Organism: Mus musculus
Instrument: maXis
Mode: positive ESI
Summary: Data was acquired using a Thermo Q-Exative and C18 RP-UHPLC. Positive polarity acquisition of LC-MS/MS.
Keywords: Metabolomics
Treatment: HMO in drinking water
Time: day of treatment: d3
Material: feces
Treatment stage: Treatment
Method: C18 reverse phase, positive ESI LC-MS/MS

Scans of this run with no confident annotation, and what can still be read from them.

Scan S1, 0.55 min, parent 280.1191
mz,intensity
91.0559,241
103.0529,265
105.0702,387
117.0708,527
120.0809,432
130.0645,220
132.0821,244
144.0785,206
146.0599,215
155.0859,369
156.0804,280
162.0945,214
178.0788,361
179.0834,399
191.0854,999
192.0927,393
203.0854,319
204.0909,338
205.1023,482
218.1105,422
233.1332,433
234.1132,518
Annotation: Composition C14H18NO5+; not identified further. A better scan would help confirm this. Much of the strong signal is not assigned to this ion.

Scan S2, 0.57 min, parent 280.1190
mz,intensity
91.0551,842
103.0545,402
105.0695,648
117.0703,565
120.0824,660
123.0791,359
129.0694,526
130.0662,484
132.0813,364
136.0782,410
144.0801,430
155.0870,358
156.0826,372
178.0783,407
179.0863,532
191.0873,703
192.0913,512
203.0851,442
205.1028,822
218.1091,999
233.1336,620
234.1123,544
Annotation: Tentative composition C14H18NO5+. A better scan would help confirm this. Much of the strong signal is not assigned to this ion.

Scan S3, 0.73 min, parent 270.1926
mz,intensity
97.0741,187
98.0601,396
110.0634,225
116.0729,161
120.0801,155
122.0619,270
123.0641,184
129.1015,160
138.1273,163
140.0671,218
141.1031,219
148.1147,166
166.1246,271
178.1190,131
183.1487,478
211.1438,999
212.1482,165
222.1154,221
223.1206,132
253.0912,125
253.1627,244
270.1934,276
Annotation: Tentative composition C12H24N5O2+. A better scan would help confirm this.
